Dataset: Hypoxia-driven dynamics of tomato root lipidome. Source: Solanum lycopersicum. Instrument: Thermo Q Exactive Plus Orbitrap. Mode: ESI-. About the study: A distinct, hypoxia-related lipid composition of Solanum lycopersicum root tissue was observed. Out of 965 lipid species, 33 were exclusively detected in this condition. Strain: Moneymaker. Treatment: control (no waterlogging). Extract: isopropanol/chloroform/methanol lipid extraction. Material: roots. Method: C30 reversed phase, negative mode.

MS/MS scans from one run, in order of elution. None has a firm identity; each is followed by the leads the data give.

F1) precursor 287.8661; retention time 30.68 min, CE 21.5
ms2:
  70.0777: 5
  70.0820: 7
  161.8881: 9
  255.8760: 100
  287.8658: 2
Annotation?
Likely inorganic or metal-containing ion. Estimated probability 0.80.

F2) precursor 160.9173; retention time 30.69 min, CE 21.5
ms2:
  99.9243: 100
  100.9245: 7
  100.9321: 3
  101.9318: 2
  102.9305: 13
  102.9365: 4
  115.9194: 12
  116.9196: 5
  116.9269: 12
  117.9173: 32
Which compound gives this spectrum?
Likely inorganic or metal-containing ion. Estimated probability 0.80. The spectrum may be mixed.

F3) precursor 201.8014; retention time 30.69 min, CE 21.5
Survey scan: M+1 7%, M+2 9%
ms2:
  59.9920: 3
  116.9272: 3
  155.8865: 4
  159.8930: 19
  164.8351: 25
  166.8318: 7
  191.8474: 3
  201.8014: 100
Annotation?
Likely inorganic or metal-containing ion. Estimated probability 0.80.

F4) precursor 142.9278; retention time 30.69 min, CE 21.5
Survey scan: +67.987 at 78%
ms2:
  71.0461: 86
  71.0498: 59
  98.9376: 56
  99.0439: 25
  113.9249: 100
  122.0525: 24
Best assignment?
Likely inorganic or metal-containing ion. A better scan would help confirm this. Estimated probability 0.78.

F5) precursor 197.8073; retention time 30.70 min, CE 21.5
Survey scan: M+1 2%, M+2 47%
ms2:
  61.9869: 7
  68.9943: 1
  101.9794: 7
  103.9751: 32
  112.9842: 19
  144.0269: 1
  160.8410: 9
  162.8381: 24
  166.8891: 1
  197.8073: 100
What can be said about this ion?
Likely inorganic or metal-containing ion. Estimated probability 0.80.

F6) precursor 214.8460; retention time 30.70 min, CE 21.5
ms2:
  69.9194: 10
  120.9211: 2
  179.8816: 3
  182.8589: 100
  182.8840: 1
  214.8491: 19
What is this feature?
Likely inorganic or metal-containing ion. A better scan would help confirm this. Estimated probability 0.78. The spectrum may be mixed.

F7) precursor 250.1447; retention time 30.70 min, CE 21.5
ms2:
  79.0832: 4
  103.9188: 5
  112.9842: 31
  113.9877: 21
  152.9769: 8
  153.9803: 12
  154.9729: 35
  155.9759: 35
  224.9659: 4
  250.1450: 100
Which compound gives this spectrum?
Likely inorganic or metal-containing ion. Estimated probability 0.80. The spectrum may be mixed.

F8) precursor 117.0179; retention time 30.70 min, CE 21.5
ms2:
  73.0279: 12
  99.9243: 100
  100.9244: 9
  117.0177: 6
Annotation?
Likely inorganic or metal-containing ion. Estimated probability 0.80. The spectrum may be mixed.

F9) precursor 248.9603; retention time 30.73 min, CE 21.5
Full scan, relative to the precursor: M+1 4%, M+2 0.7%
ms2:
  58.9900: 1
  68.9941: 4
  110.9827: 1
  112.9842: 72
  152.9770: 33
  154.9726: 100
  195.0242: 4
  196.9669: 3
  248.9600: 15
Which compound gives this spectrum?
Likely inorganic or metal-containing ion. Estimated probability 0.80.

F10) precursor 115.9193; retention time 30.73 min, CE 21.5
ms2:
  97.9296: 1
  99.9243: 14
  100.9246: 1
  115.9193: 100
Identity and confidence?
Likely inorganic or metal-containing ion. A better scan would help confirm this. Estimated probability 0.78.

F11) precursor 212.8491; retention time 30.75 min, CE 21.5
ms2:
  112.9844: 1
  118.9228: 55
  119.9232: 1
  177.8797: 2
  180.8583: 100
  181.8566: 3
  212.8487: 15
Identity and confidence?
Likely inorganic or metal-containing ion. Estimated probability 0.80. The spectrum may be mixed.

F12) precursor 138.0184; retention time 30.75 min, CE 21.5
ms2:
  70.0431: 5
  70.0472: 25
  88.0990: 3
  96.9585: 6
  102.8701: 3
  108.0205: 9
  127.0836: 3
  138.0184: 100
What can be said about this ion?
Likely inorganic or metal-containing ion. A better scan would help confirm this. Estimated probability 0.78.

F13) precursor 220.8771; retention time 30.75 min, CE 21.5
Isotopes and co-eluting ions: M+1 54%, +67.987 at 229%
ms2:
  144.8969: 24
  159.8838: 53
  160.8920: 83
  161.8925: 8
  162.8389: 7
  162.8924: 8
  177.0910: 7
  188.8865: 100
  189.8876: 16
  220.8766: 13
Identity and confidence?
Likely inorganic or metal-containing ion. Estimated probability 0.80.

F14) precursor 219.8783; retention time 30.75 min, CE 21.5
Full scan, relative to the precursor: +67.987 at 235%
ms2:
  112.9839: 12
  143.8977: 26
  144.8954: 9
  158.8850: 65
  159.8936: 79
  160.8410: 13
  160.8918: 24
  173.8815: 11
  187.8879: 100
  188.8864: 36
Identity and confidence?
Likely inorganic or metal-containing ion. Estimated probability 0.80.

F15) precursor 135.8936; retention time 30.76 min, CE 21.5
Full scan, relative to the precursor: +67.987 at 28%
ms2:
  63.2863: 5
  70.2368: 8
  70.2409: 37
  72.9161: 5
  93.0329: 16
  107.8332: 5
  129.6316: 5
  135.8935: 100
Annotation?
Likely inorganic or metal-containing ion. A better scan would help confirm this. Estimated probability 0.78.

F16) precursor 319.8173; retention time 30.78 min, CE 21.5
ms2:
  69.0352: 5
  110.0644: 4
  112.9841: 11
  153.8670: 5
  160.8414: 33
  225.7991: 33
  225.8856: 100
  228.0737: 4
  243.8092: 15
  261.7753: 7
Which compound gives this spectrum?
Likely inorganic or metal-containing ion. Estimated probability 0.80.

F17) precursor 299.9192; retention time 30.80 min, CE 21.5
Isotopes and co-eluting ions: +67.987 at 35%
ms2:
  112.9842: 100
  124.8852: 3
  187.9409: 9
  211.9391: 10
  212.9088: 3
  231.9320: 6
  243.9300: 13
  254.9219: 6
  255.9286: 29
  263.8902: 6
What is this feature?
Likely inorganic or metal-containing ion. Estimated probability 0.80.

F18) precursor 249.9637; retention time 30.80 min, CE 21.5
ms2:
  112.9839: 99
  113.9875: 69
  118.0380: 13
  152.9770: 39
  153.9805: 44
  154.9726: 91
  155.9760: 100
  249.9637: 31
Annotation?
Likely inorganic or metal-containing ion. Estimated probability 0.80. The spectrum may be mixed.

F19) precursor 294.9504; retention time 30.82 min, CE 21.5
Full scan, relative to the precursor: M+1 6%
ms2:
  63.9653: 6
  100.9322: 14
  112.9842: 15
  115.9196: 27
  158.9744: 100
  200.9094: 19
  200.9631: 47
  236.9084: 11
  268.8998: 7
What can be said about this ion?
Likely inorganic or metal-containing ion. Estimated probability 0.80.

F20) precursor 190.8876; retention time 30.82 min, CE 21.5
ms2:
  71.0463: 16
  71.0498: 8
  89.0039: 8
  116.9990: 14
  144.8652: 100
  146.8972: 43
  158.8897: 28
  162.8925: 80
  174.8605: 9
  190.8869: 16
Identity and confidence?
Likely inorganic or metal-containing ion. Estimated probability 0.80. The spectrum may be mixed.

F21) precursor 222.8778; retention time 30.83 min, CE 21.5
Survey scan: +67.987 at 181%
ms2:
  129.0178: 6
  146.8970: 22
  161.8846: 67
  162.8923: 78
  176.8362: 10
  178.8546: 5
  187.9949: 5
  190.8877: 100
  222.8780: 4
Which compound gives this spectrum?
Likely inorganic or metal-containing ion. Estimated probability 0.80.

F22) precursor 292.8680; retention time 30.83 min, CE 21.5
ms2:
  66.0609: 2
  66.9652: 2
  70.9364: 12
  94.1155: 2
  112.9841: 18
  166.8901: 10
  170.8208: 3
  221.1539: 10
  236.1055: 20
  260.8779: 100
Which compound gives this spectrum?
Likely inorganic or metal-containing ion. Estimated probability 0.80.

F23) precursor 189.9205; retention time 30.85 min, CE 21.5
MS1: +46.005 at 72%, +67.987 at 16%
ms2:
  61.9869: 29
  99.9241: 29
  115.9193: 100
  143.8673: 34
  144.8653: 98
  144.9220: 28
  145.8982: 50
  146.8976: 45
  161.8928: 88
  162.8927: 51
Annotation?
Likely inorganic or metal-containing ion. Estimated probability 0.80.

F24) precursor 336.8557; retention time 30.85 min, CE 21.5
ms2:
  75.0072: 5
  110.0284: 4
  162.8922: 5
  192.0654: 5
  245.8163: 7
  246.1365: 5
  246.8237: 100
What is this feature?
Likely inorganic or metal-containing ion. Estimated probability 0.80.

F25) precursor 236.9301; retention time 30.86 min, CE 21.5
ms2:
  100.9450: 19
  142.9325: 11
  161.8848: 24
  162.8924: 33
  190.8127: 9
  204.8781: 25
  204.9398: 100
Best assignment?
Likely inorganic or metal-containing ion. Estimated probability 0.80.

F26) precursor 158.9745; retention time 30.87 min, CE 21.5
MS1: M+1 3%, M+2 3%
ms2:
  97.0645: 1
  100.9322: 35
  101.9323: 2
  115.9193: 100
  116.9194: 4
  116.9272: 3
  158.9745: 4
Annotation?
Likely inorganic or metal-containing ion. Estimated probability 0.80.

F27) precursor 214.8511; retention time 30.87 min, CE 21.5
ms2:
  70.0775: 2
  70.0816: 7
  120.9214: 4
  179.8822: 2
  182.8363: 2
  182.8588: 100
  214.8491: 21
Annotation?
Likely inorganic or metal-containing ion. Estimated probability 0.80. The spectrum may be mixed.

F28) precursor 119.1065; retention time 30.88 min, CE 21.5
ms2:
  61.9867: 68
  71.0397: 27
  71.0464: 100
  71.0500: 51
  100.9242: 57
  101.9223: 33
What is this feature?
Likely inorganic or metal-containing ion. A better scan would help confirm this. Estimated probability 0.78. The spectrum may be mixed.

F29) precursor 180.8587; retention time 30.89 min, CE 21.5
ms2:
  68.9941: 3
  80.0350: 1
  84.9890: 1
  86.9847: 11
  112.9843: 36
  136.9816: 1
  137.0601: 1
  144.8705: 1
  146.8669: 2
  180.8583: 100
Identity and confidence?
Likely inorganic or metal-containing ion. Estimated probability 0.80. The spectrum may be mixed.

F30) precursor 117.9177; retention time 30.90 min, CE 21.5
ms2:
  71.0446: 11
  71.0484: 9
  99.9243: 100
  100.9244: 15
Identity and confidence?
Likely inorganic or metal-containing ion. A better scan would help confirm this. Estimated probability 0.78. The spectrum may be mixed.
